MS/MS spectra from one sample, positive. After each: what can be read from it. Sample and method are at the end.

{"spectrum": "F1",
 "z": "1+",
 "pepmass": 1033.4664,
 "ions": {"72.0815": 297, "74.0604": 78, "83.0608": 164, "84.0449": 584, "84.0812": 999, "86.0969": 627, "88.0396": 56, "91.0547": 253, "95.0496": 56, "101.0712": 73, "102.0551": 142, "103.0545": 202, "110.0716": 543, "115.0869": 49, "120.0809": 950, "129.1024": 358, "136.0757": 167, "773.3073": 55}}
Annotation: Low-mass fragments fit 129.1024 C6H13N2O+, 120.0809 C8H10N+, 110.0716 C5H8N3+, 103.0545 C8H7+, 102.0551 C4H8NO2+, 101.0712 C4H9N2O+, 95.0496 C6H7O+, 91.0547 C7H7+, 88.0396 C3H6NO2+, 86.0969 C5H12N+, 84.0812 C5H10N+, 84.0449 C4H6NO+, 83.0608 C4H7N2+, 74.0604 C3H8NO+, 72.0815 C4H10N+. Possible markers: 120.0809 (phenylalanine immonium), 110.0716 (histidine immonium), 91.0547 (benzyl or tropylium). Formula: undetermined. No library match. Observed at 285 s.

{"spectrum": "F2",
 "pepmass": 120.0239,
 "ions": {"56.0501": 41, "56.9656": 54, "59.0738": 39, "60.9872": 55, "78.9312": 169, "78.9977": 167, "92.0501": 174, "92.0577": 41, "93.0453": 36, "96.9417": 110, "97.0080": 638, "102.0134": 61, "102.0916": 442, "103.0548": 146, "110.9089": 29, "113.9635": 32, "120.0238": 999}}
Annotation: Formula: undetermined. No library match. Observed at 139 s.

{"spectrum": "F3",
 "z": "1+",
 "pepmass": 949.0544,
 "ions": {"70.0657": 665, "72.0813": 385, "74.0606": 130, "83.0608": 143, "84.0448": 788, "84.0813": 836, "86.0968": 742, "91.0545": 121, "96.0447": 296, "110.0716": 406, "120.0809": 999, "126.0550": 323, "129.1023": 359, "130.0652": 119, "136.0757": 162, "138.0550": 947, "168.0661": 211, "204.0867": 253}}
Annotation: Low-mass fragments fit 168.0661 C8H10NO3+, 130.0652 C9H8N+, 120.0809 C8H10N+, 110.0716 C5H8N3+, 96.0447 C5H6NO+, 91.0545 C7H7+, 86.0968 C5H12N+, 84.0813 C5H10N+, 84.0448 C4H6NO+, 83.0608 C4H7N2+, 74.0606 C3H8NO+, 72.0813 C4H10N+, 70.0657 C4H8N+. Possible markers: 120.0809 (phenylalanine immonium), 110.0716 (histidine immonium), 86.0968 (leucine or isoleucine immonium). Formula: undetermined. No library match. Observed at 308 s.

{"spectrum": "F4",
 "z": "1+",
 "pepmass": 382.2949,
 "ions": {"55.0314": 52, "60.0814": [64, "C3H10N+"], "69.0706": [378, "C5H9+"], "71.0608": 141, "71.0644": 62, "85.0290": [897, "C4H5O2+"], "109.1012": [85, "C8H13+"], "153.1302": 66, "206.0466": 64, "245.7191": 60, "247.2567": 60, "312.2732": 59, "382.2953": [999, "precursor"]}}
Annotation: The ion is C22H40NO4+. Observed at 337 s.

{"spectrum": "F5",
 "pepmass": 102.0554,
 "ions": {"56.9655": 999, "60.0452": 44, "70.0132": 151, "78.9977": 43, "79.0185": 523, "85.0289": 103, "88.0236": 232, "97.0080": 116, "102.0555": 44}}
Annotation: Tentative composition C4H8NO2+. Much of the strong signal is not assigned to this ion. Observed at 98 s.

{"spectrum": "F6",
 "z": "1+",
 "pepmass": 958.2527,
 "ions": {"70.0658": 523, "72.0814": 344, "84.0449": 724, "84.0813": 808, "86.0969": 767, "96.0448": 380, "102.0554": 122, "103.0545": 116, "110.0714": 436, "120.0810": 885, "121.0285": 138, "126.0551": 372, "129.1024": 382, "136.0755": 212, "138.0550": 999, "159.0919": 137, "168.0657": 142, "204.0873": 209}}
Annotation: Low-mass fragments fit 159.0919 C10H11N2+, 120.0810 C8H10N+, 110.0714 C5H8N3+, 103.0545 C8H7+, 102.0554 C4H8NO2+, 96.0448 C5H6NO+, 86.0969 C5H12N+, 84.0813 C5H10N+, 84.0449 C4H6NO+, 72.0814 C4H10N+, 70.0658 C4H8N+. Possible markers: 120.0810 (phenylalanine immonium), 110.0714 (histidine immonium), 84.0813 (lysine or pipecolate immonium). Formula: undetermined. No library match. Observed at 310 s.

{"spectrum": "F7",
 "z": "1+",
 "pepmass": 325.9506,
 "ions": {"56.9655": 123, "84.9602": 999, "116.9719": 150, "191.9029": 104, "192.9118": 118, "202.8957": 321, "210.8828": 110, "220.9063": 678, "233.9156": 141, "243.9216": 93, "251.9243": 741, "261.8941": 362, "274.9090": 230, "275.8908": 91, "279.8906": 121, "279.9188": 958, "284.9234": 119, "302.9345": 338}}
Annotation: Likely inorganic or metal-containing ion. Observed at 735 s.

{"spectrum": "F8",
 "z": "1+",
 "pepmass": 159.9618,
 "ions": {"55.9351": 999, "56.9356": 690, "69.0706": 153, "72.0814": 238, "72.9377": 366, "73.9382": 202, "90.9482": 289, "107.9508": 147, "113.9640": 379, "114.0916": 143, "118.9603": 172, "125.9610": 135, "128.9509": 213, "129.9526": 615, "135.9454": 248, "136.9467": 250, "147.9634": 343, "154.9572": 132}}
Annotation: Likely inorganic or metal-containing ion. Observed at 200 s.

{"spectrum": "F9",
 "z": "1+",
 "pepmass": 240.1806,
 "ions": {"58.0659": 62, "60.0451": 43, "69.0705": [169, "C5H9+ loss of C5H17NO5"], "83.0860": [48, "C6H11+ loss of C4H15NO5"], "89.0602": [439, "C4H9O2+ loss of C6H17NO3"], "106.0475": 52, "110.0712": 56, "119.0608": 166, "133.0857": 206, "147.0919": 57, "158.0707": 48, "195.1231": [999, "C8H19O5+ loss of C2H7N"], "198.0770": 41, "198.2206": 78, "199.0970": 65}}
Annotation: Ion C10H26NO5+, likely [M+NH4]+ of C10H22O5; structure open. Class: Organooxygen compounds. A better scan would help confirm this. Observed at 719 s.
Possible structures for C10H22O5 [M+NH4]+ (probability): 3,6,9,12-Tetraoxatetradecan-1-ol, CCOCCOCCOCCOCCO (46%) | something else (54%)

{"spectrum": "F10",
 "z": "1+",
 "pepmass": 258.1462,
 "ions": {"57.0707": [184, "C4H9+"], "58.0658": [964, "C3H8N+"], "60.0339": 125, "60.0450": 102, "95.0610": [133, "C5H7N2+ loss of C7H9N5"], "110.0718": [226, "C5H8N3+ loss of C7H8N4"], "111.0796": 131, "122.0706": 165, "134.0714": [189, "C7H8N3+ loss of C5H8N4"], "135.0671": [169, "C6H7N4+ loss of C6H9N3"], "136.0864": [135, "C7H10N3+ loss of C5H6N4"], "148.0875": [216, "C8H10N3+ loss of C4H6N4"], "190.0465": 219, "209.0540": 141, "215.1035": 157, "216.1239": 187, "217.1200": [210, "C10H13N6+ loss of C2H3N"], "258.1422": 999}}
Annotation: Tentative composition C12H16N7+. Another ion of the same compound would help confirm this. Observed at 722 s.

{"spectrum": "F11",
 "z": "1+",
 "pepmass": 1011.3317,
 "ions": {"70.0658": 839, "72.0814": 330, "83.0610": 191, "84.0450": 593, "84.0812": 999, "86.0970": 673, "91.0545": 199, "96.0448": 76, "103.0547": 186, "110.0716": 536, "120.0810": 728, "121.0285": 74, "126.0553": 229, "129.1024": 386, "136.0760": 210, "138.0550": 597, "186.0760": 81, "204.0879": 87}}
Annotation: Low-mass fragments fit 136.0760 C8H10NO+, 126.0553 C6H8NO2+, 120.0810 C8H10N+, 110.0716 C5H8N3+, 103.0547 C8H7+, 96.0448 C5H6NO+, 91.0545 C7H7+, 86.0970 C5H12N+, 84.0812 C5H10N+, 84.0450 C4H6NO+, 83.0610 C4H7N2+, 72.0814 C4H10N+, 70.0658 C4H8N+. Possible markers: 136.0760 (tyrosine immonium), 120.0810 (phenylalanine immonium), 110.0716 (histidine immonium). Formula: undetermined. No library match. Observed at 334 s.

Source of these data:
Instrument: Q Exactive
Method: polar C18, positive mode, Q Exactive
Run type: pooled QC
Study: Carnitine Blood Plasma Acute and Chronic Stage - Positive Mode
